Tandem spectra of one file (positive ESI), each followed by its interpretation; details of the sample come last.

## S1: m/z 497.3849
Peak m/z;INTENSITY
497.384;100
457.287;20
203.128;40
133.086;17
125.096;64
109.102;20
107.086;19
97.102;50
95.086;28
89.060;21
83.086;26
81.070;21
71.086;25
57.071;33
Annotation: Tentative composition C29H53O6+. Retention 12.7 min.
Peak assignments: 57.071 C4H9+; 71.086 C5H11+; 81.070 C6H9+; 83.086 C6H11+; 95.086 C7H11+; 97.102 C7H13+; 107.086 C8H11+; 109.102 C8H13+; 125.096 C8H13O+; 203.128 C10H19O4+; 497.384 C29H53O6+ precursor

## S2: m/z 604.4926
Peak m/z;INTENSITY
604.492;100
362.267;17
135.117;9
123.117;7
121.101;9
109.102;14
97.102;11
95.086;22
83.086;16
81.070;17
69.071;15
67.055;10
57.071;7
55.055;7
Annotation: C35H67NNaO5+; most likely C35H67NO5 as [M+Na]+. No structure assigned. Class: Carboxylic acids and derivatives. Another ion of the same compound would help confirm this. Retention 12.8 min.
Peak assignments: 55.055 C4H7+; 57.071 C4H9+; 67.055 C5H7+; 69.071 C5H9+; 81.070 C6H9+; 83.086 C6H11+; 95.086 C7H11+; 97.102 C7H13+; 109.102 C8H13+; 123.117 C9H15+; 135.117 C10H15+; 362.267 C20H37NNaO3+; 604.492 C35H67NNaO5+ precursor

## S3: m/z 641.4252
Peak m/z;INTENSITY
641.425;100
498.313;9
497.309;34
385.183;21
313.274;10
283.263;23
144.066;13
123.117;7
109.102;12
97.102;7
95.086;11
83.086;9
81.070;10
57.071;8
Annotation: Low-mass fragments fit 144.066 C6H10NO3+, 123.117 C9H15+, 109.102 C8H13+, 97.102 C7H13+, 95.086 C7H11+, 83.086 C6H11+, 81.070 C6H9+, 57.071 C4H9+. Candidate ion formulas, none certain: C30H61N2O12+ 0.10. Retention 12.8 min.

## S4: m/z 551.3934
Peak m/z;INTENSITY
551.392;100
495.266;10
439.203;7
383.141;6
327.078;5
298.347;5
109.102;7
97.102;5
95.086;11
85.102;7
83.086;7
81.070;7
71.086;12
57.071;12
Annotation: Tentative composition C30H56NaO7+. Another ion of the same compound would help confirm this. Retention 12.9 min.
Peak assignments: 57.071 C4H9+; 71.086 C5H11+; 81.070 C6H9+; 83.086 C6H11+; 85.102 C6H13+; 95.086 C7H11+; 97.102 C7H13+; 109.102 C8H13+; 551.392 C30H56NaO7+ precursor

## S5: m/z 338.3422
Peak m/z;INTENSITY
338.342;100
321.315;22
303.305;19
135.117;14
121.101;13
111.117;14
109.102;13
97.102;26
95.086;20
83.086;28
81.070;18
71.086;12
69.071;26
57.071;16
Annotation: C22H44NO+; most likely C22H43NO as [M+H]+. No structure assigned. Class: Fatty Acyls. Retention 13.0 min.
Peak assignments: 57.071 C4H9+; 69.071 C5H9+; 71.086 C5H11+; 81.070 C6H9+; 83.086 C6H11+; 95.086 C7H11+; 97.102 C7H13+; 109.102 C8H13+; 111.117 C8H15+; 135.117 C10H15+; 303.305 C22H39+ (H2O + NH3 lost); 321.315 C22H41O+ (NH3 lost); 338.342 C22H44NO+ precursor

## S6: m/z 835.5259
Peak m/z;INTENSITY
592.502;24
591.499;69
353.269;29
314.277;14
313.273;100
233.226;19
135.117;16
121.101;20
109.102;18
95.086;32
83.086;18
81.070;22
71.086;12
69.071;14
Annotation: Low-mass fragments fit 135.117 C10H15+, 109.102 C8H13+, 95.086 C7H11+, 83.086 C6H11+, 81.070 C6H9+, 71.086 C5H11+, 69.071 C5H9+. Retention 13.2 min.

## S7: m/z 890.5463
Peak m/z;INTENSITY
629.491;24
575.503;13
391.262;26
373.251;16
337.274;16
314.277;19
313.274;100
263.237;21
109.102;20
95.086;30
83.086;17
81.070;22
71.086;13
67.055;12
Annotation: Low-mass fragments fit 109.102 C8H13+, 95.086 C7H11+, 83.086 C6H11+, 81.070 C6H9+, 71.086 C5H11+, 67.055 C5H7+. Retention 13.3 min.

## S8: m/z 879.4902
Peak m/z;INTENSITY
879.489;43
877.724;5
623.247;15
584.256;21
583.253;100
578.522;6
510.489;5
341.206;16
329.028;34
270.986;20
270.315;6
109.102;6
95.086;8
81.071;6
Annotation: Low-mass fragments fit 109.102 C8H13+, 95.086 C7H11+, 81.071 C6H9+. Retention 13.3 min.

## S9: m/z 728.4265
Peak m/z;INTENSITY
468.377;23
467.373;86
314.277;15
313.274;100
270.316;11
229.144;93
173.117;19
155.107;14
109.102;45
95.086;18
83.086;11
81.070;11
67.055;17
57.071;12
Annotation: Tentatively the lipid SQDG 25:1;O (C34H62O13S, [M+NH4]+). Retention 13.4 min.
Peak assignments: 57.071 C4H9+; 67.055 C5H7+; 81.070 C6H9+; 83.086 C6H11+; 95.086 C7H11+; 109.102 C8H13+; 155.107 C9H15O2+; 173.117 C9H17O3+; 229.144 C12H21O4+; 270.316 C18H40N+; 313.274 C19H37O3+

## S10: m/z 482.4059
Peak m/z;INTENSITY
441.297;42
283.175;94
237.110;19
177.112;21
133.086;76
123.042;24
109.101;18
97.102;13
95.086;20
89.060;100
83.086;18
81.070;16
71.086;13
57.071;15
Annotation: C25H56NO7+; most likely C25H52O7 as [M+NH4]+. No structure assigned. Retention 13.4 min.
Peak assignments: 57.071 C4H9+; 71.086 C5H11+; 81.070 C6H9+; 83.086 C6H11+; 95.086 C7H11+; 97.102 C7H13+; 109.101 C8H13+; 283.175 C12H27O7+ (C13H29N lost)
Ranked candidates for C25H52O7 [M+NH4]+: CCCCCCCCCCCCCOCCOCCOCCOCCOCCOCCO (13%); CCCCCCCCCCCC(C)OCCOCCOCCOCCOCCOCCO (in silico) (7%); none of these (80%)

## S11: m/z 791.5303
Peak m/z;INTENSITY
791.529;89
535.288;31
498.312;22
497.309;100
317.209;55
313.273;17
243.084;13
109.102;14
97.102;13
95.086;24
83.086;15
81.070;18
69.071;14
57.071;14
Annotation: Tentative composition C43H76NaO11+. Retention 13.6 min.
Peak assignments: 57.071 C4H9+; 69.071 C5H9+; 81.070 C6H9+; 83.086 C6H11+; 95.086 C7H11+; 97.102 C7H13+; 109.102 C8H13+; 243.084 C9H16NaO6+; 313.273 C19H37O3+; 317.209 C18H30NaO3+; 497.309 C25H46NaO8+; 535.288 C27H44NaO9+; 791.529 C43H76NaO11+ precursor

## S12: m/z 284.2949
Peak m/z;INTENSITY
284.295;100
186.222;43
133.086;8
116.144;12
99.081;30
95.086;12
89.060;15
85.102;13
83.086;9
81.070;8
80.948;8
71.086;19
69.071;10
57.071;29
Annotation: C18H38NO+; most likely C18H37NO as [M+H]+. No structure assigned. Retention 13.8 min.
Peak assignments: 57.071 C4H9+; 69.071 C5H9+; 71.086 C5H11+; 81.070 C6H9+; 83.086 C6H11+; 85.102 C6H13+ (C12H25NO lost); 95.086 C7H11+ (C11H27NO lost); 99.081 C6H11O+ (C12H27N lost); 116.144 C7H18N+ (C11H20O lost); 186.222 C12H28N+ (C6H10O lost); 284.295 C18H38NO+ precursor

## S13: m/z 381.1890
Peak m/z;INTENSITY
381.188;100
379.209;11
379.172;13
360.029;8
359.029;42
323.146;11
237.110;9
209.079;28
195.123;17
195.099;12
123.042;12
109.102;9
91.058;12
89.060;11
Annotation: Tentative composition C18H30NaO7+. The call may need more than this one scan. Retention 13.8 min.
Peak assignments: 89.060 C4H9O2+; 109.102 C8H13+; 123.042 C5H8NaO2+; 195.099 C9H16NaO3+ (C9H14O4 lost); 195.123 C8H19O5+ (C10H11NaO2 lost); 209.079 C9H14NaO4+ (C9H16O3 lost); 237.110 C11H18NaO4+ (C7H12O3 lost); 323.146 C15H24NaO6+ (C3H6O lost); 381.188 C18H30NaO7+ precursor

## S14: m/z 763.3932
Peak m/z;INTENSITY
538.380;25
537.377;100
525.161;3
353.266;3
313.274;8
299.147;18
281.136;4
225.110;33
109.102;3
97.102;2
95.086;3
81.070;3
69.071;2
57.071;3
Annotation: Tentative composition C35H64NaO14S+. Retention 13.9 min.
Peak assignments: 225.110 C10H18NaO4+; 313.274 C19H37O3+

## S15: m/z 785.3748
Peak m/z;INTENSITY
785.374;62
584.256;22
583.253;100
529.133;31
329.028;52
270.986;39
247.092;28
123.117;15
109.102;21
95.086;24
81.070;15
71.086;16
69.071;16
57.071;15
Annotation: Low-mass fragments fit 123.117 C9H15+, 109.102 C8H13+, 95.086 C7H11+, 81.070 C6H9+, 71.086 C5H11+, 69.071 C5H9+, 57.071 C4H9+. Retention 13.9 min.

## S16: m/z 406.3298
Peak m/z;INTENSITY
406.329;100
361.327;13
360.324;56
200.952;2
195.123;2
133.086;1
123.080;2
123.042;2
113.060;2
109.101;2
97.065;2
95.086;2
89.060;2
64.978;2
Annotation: Tentative composition C23H45NNaO3+. Another ion of the same compound would help confirm this. Retention 14.3 min.
Peak assignments: 97.065 C6H9O+; 360.324 C22H43NNaO+ (CH2O2 lost); 406.329 C23H45NNaO3+ precursor

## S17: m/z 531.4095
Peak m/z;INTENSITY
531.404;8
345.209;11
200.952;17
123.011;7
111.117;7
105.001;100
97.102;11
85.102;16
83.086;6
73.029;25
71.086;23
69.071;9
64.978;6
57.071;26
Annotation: Likely CCCCCCCCCCCCOC(=O)CCSCCC(=O)OCCCCCCC(O)CCCCC or a close isomer (C30H58O5S, [M+H]+). Class: Carboxylic acids and derivatives. Retention 14.5 min.
Peak assignments: 57.071 C4H9+; 69.071 C5H9+; 71.086 C5H11+; 73.029 C3H5O2+; 83.086 C6H11+; 85.102 C6H13+; 97.102 C7H13+; 105.001 C3H5O2S+; 111.117 C8H15+; 123.011 C3H7O3S+; 345.209 C18H33O4S+ (C12H26O lost); 531.404 C30H59O5S+ precursor
Ranked candidates for C30H58O5S [M+H]+: Didodecyl 3,3'-sulphinylbispropionate, CCCCCCCCCCCCOC(=O)CC[S+]([O-])CCC(=O)OCCCCCCCCCCCC (30%); CCCCCCCCCCCCOC(=O)CCSCCC(=O)OCCCCCCC(O)CCCCC (5%); CCCCCCCCCCCCOC(=O)CCSCC(O)C(=O)OCCCCCCCCCCCC (4%); CC(C)CCCCCCCCCOC(=O)CC[S+]([O-])CCC(=O)OCCCCCCCCCC(C)C (in silico) (3%); CCCCCCCCCCCCOC(=O)CCSCCC(=O)OCCCCCCCCCCCCO (in silico) (3%); none of these (55%)

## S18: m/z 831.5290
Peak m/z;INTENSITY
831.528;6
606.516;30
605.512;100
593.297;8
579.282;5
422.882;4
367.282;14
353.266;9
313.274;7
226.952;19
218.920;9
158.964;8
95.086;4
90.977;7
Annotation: Probably SQDG 33:0, C42H80O12S, as [M+Na]+. Another ion of the same compound would help confirm this. Retention 14.5 min.
Peak assignments: 95.086 C7H11+; 218.920 C3NaO8S+; 313.274 C19H37O3+; 353.266 C19H38NaO4+; 367.282 C20H40NaO4+; 831.528 C42H80NaO12S+ precursor

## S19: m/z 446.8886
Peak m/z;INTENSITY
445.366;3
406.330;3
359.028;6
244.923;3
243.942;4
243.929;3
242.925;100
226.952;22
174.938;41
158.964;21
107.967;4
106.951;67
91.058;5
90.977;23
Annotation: Reads as inorganic or metal-containing ion. Retention 14.5 min.

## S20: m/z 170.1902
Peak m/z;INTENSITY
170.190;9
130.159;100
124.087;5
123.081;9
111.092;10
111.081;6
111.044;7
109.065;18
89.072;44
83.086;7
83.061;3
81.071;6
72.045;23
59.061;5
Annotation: Tentative composition C11H24N+. Retention 14.5 min.
Peak assignments: 81.071 C6H9+ (C5H15N lost); 83.086 C6H11+ (C5H13N lost); 130.159 C8H20N+ (C3H4 lost); 170.190 C11H24N+ precursor

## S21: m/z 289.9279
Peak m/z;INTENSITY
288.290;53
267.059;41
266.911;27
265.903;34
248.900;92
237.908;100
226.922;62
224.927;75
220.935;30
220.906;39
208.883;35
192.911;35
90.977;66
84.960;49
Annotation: Reads as inorganic or metal-containing ion. Retention 14.8 min.

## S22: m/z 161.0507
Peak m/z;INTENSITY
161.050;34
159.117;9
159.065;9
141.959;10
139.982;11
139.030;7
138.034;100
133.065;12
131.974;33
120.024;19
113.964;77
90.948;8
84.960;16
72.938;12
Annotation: Unknown. Retention 15.1 min.

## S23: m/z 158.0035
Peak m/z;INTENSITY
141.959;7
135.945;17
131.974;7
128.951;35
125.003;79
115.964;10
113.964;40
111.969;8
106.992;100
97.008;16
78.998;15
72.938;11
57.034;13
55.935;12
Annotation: No annotation. Retention 15.7 min.

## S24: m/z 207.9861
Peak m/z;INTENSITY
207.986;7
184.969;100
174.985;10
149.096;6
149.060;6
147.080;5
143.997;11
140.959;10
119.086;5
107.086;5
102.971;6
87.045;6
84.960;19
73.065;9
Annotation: Unassigned. Retention 16.9 min.

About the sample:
Listed for the study as a whole: Synechococcus, environmental samples
Acquired on: Q Exactive HF-X
Preparation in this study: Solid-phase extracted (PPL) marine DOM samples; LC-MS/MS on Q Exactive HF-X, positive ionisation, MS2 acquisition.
Method: positive mode, MS2, Q Exactive HF-X
Dataset: DOM Interlab-LCMS 2021 - lab 18
Tags: DOM, Interlab LCMS
Repository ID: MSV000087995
